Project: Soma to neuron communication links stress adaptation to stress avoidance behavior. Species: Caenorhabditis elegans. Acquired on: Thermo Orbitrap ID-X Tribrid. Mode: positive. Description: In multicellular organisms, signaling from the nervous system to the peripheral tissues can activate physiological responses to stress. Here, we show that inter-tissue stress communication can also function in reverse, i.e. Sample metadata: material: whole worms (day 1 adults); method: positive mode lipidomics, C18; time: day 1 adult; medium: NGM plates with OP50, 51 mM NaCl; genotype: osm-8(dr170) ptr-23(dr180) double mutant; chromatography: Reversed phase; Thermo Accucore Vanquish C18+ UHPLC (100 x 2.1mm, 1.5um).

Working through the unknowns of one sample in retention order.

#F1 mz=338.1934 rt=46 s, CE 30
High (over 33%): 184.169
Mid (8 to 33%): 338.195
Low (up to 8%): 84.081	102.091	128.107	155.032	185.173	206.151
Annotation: Tentatively COC(=O)CCC(=O)OCCN1C(C)(C)CC(O)CC1(C)C or a related isomer (C16H29NO5, [M+Na]+). Another ion of the same compound would help confirm this.
Peak assignments: 338.195 = C16H29NNaO5+ (precursor); 184.169 = C11H22NO+; 155.032 = C5H8NaO4+; 102.091 = C5H12NO+

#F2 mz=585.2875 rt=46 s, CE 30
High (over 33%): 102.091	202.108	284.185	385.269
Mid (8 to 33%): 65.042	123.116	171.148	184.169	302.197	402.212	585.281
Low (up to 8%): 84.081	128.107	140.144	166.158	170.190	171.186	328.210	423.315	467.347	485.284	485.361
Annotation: Best ion formula, uncertain: C24H50KO13+. Another ion of the same compound would help confirm this. The spectrum may be mixed.

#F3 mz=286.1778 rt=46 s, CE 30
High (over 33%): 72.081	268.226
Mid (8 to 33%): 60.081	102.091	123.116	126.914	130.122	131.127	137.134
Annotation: Best ion formula, uncertain: C16H25NNaO2+. Another ion of the same compound would help confirm this. The spectrum may be mixed.
Peak assignments: 130.122 = C7H16NO+; 123.116 = C9H15+; 102.091 = C5H12NO+; 72.081 = C4H10N+; 60.081 = C3H10N+

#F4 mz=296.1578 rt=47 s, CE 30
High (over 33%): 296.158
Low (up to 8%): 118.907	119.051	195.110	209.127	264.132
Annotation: Best ion formula, uncertain: C12H23N3NaO4+.
Peak assignments: 296.158 = C12H23N3NaO4+ (precursor); 209.127 = C9H18N2NaO2+ loss of C3H5NO2; 195.110 = C8H16N2NaO2+

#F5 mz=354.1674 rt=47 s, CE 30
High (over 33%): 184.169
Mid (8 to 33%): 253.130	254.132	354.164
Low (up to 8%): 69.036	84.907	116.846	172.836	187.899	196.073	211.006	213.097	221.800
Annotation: Best ion formula, uncertain: C16H29KNO5+. Another ion of the same compound would help confirm this.
Peak assignments: 354.164 = C16H29KNO5+ (precursor); 196.073 = C8H15KNO2+; 184.169 = C11H22NO+

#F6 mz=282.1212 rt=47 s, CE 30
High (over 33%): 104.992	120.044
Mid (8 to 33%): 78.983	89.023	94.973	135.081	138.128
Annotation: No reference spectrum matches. Formula: undetermined. Low-mass fragments fit 89.023 C3H5O3+.

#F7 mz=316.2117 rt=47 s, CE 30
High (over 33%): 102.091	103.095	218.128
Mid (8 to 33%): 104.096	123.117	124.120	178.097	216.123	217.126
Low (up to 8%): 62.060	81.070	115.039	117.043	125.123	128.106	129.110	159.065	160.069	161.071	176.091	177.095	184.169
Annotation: Best ion formula, uncertain: C16H30NO5+.

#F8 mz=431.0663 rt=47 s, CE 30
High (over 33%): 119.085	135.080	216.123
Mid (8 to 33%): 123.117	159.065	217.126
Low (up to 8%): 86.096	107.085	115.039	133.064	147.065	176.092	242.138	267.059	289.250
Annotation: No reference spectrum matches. Formula: undetermined. Low-mass fragments fit 135.080 C9H11O+, 123.117 C9H15+, 119.085 C9H11+, 115.039 C5H7O3+. The spectrum may be mixed.
